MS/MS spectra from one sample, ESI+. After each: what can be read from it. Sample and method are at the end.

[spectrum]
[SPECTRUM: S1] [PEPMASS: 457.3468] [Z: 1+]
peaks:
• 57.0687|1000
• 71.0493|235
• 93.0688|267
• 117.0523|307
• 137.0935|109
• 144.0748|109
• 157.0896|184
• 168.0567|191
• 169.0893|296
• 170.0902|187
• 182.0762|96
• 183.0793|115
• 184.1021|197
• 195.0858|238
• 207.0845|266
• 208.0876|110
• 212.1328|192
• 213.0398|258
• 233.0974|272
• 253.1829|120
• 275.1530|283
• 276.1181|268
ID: Small ions: 144.0748 C5H10N3O2+, 57.0687 C4H9+. tR 171 s.

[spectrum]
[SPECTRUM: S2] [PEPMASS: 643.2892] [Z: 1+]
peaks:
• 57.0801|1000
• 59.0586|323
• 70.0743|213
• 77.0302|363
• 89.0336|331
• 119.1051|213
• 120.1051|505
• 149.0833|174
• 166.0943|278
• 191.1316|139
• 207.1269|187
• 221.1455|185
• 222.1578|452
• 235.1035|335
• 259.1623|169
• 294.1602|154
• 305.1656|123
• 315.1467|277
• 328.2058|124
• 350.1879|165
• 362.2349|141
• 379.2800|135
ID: Small ions: 119.1051 C6H15O2+, 59.0586 C2H7N2+. tR 188 s.

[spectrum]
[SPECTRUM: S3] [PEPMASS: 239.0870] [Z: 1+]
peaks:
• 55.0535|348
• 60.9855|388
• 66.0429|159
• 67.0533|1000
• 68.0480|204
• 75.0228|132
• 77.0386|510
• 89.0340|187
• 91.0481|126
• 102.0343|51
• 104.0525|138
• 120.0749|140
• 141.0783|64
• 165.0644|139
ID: Formula candidates: C8H19N2O2S2+, score 0.47. Small ions: 102.0343 C7H4N+, 77.0386 C6H5+, 55.0535 C4H7+. tR 82 s.

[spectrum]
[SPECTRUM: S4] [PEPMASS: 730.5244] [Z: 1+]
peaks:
• 55.0528|993 C4H7+
• 56.0578|188
• 57.0675|326
• 67.0530|657 C5H7+
• 69.0681|1000 C5H9+
• 81.0690|608 C6H9+
• 83.0846|336 C6H11+
• 93.0693|931 C7H9+
• 95.0841|597 C7H11+
• 97.0981|538
• 107.0833|199
• 108.0848|254
• 109.0997|557 C8H13+
• 111.0774|350
• 111.1181|293
• 123.1074|399
• 146.1664|315
• 149.0197|206
• 149.1238|209
• 154.1144|229
• 220.8419|216
• 235.0997|198
ID: Ion formula probably C43H72NO8+. Confidence 0.55. tR 101 s.

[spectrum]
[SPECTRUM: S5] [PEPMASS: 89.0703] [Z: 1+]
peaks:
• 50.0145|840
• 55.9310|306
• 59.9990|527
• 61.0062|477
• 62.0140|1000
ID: Ion formula probably C3H9N2O+. Much of the strong signal is not assigned to this ion. tR 98 s.

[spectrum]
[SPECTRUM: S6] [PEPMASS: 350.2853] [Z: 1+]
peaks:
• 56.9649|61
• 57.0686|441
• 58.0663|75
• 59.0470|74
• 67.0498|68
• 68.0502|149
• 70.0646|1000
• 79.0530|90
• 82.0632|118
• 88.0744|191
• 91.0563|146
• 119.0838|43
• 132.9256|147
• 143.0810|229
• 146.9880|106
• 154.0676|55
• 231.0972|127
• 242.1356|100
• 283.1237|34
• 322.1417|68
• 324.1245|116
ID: Formula candidates: C18H40NO5+, score 0.12. Small ions: 88.0744 C4H10NO+, 70.0646 C4H8N+, 68.0502 C4H6N+, 58.0663 C3H8N+, 57.0686 C4H9+. tR 91 s.

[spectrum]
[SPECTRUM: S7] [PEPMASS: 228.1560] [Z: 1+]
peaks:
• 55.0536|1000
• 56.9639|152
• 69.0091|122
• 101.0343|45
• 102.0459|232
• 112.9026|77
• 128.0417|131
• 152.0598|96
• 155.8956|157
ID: Unassigned. tR 52 s.

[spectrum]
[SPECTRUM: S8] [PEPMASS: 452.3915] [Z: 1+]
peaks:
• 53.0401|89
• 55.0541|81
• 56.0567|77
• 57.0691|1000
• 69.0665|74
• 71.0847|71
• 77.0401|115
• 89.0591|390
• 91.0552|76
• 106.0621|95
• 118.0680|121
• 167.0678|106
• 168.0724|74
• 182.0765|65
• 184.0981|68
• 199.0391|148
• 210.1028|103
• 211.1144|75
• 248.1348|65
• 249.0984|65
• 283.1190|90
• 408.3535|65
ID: Small ions: 89.0591 C4H9O2+, 71.0847 C5H11+, 57.0691 C4H9+, 55.0541 C4H7+. tR 172 s.

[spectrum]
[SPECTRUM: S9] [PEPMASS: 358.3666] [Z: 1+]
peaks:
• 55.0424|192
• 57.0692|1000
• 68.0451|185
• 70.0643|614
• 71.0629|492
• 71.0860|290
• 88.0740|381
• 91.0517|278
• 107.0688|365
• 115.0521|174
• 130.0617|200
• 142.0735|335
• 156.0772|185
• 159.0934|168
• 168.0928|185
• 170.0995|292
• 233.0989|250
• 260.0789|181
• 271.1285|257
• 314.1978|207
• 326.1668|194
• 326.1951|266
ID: Ion formula probably C22H48NO2+. Much of the strong signal is not assigned to this ion. tR 184 s.

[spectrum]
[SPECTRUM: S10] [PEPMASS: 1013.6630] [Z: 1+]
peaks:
• 67.0551|375 C5H7+
• 69.0683|179 C5H9+
• 71.0844|109 C5H11+
• 73.0094|119
• 79.0547|165 C6H7+
• 81.0695|184 C6H9+
• 95.0851|362 C7H11+
• 109.0978|113
• 119.0845|192 C9H11+
• 121.0974|192
• 139.1119|196 C9H15O+
• 147.1154|127 C11H15+
• 159.1119|112
• 335.2162|1000
• 336.2151|129
• 375.2451|137 C25H36K+
• 557.3777|157
• 589.3044|236 C32H45O10+
• 685.4640|139
• 686.4534|161
• 702.4462|190
• 902.5433|123
ID: Ion formula probably C57H98KO12+. This ion alone may not settle the call. Confidence 0.73. tR 206 s.

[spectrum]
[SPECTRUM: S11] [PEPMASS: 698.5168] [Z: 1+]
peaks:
• 55.0535|1000 C4H7+
• 57.0321|425 C3H5O+
• 57.0694|275 C4H9+
• 67.0531|961 C5H7+
• 69.0687|285 C5H9+
• 71.0467|140
• 71.0849|289 C5H11+
• 77.0375|126 C6H5+
• 79.0526|716 C6H7+
• 81.0335|179 C5H5O+
• 81.0687|768 C6H9+
• 83.0486|201 C5H7O+
• 83.0846|151 C6H11+
• 91.0531|136 C7H7+
• 93.0695|434 C7H9+
• 95.0496|153 C6H7O+
• 95.0851|588 C7H11+
• 97.0644|131 C6H9O+
• 97.1016|183 C7H13+
• 113.0916|135
• 121.0986|137
• 149.0968|156 C10H13O+
ID: Ion formula probably C39H72NO9+. tR 177 s.

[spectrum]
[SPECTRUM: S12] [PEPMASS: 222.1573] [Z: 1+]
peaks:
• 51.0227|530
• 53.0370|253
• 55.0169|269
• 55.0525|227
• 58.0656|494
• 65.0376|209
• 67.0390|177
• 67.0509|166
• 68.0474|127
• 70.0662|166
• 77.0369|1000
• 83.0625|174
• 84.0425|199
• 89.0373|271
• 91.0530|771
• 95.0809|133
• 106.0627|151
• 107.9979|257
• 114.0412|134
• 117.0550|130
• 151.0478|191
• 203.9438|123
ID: Small ions: 70.0662 C4H8N+, 58.0656 C3H8N+, 55.0525 C4H7+, 55.0169 C3H3O+. tR 94 s.

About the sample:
Organism: Antarctic bacteria
Mass spectrometer: Agilent QTOF
Preparation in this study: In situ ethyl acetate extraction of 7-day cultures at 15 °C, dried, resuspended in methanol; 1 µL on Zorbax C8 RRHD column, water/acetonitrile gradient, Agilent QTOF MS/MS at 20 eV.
Medium: ES
Dataset: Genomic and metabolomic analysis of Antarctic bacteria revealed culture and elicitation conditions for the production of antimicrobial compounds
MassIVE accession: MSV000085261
